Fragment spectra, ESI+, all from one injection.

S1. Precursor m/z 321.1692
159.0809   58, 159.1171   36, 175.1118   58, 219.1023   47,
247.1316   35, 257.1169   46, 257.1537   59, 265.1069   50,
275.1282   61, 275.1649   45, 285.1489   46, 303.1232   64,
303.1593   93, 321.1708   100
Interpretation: Low-mass fragments fit 159.1171 C12H15+. Retention time: 5.6 min.

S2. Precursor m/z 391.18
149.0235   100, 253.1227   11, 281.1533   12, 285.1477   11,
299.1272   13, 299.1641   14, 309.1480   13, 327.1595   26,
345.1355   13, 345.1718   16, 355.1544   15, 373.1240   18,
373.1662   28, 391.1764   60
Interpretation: Unassigned. Retention time: 5.4 min.

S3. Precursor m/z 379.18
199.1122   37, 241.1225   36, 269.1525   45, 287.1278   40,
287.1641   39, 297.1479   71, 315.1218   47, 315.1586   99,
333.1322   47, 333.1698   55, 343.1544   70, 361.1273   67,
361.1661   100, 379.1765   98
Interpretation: Probably not a sample metabolite as such: calcium adduct ion, CaC16H34NO4Cl+. Confidence 0.55. Retention time: 5.4 min.

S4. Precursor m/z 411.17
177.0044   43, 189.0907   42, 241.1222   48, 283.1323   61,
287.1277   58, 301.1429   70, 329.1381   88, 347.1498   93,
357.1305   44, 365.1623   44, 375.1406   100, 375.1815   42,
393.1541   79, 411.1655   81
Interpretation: Probably not a sample metabolite as such: calcium adduct ion, CaC16H34NO6Cl+. This scan alone may not settle the call. Confidence 0.72. Retention time: 5.2 min.

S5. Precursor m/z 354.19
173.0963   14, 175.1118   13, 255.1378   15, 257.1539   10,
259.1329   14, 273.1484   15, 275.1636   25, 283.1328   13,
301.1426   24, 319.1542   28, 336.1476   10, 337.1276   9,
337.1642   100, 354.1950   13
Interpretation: No annotation. Retention time: 5.3 min.

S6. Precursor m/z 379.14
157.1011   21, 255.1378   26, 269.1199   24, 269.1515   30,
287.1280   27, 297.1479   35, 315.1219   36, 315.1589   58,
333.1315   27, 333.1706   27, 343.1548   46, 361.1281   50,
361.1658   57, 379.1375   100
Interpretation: Low-mass fragments fit 157.1011 C12H13+. Retention time: 5.2 min.

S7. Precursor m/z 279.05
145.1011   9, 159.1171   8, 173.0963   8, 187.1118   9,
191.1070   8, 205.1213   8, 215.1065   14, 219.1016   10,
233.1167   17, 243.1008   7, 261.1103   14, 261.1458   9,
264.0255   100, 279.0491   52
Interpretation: No confident match or formula. Retention time: 5.5 min.

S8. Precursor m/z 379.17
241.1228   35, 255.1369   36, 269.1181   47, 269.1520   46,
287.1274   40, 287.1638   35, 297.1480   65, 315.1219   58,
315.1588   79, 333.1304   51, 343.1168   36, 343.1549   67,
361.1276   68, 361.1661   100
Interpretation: Probably not a sample metabolite as such: calcium adduct ion, CaC15H33NO5S+. Confidence 0.65. Retention time: 5.2 min.

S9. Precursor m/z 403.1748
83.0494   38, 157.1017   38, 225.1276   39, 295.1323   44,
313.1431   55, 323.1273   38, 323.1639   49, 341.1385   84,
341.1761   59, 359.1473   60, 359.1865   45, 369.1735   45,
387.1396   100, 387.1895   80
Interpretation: Low-mass fragments fit 157.1017 C12H13+, 83.0494 C5H7O+. Retention time: 5.5 min.

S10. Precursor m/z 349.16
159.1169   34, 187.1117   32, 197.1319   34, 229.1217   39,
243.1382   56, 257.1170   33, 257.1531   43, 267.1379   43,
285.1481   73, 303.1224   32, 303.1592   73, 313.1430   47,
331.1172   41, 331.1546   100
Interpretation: Low-mass fragments fit 159.1169 C12H15+. Retention time: 5.5 min.

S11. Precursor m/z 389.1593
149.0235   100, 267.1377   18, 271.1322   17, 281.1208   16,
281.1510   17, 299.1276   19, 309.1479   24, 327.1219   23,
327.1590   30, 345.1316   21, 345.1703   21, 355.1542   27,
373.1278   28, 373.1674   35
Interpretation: Unknown. Retention time: 5.2 min.

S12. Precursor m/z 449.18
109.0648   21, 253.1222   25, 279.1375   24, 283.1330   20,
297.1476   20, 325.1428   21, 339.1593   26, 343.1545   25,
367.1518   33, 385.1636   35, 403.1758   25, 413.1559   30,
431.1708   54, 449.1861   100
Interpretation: Low-mass fragments fit 109.0648 C7H9O+. Retention time: 5.4 min.

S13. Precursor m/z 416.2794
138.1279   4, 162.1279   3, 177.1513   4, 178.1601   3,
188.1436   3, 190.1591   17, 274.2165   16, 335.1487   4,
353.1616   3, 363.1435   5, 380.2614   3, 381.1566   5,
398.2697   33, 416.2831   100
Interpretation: Low-mass fragments fit 162.1279 C11H16N+, 138.1279 C9H16N+. Retention time: 5.4 min.

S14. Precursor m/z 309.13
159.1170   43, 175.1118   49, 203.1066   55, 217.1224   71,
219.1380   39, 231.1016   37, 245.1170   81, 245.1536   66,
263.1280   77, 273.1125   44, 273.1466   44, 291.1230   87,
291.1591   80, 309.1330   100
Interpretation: Low-mass fragments fit 159.1170 C12H15+. Retention time: 5.3 min.

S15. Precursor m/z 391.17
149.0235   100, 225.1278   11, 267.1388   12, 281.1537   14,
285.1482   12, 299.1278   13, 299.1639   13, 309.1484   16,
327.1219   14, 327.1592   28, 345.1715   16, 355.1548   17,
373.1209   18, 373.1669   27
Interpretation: Unassigned. Retention time: 5.5 min.

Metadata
Source given for the study: environmental samples
Mass spectrometer: Q Exactive
Method: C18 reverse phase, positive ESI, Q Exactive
Latitude and longitude as deposited: 34.85 N, 121.58 W
Material: seawater dissolved organic matter
Extract: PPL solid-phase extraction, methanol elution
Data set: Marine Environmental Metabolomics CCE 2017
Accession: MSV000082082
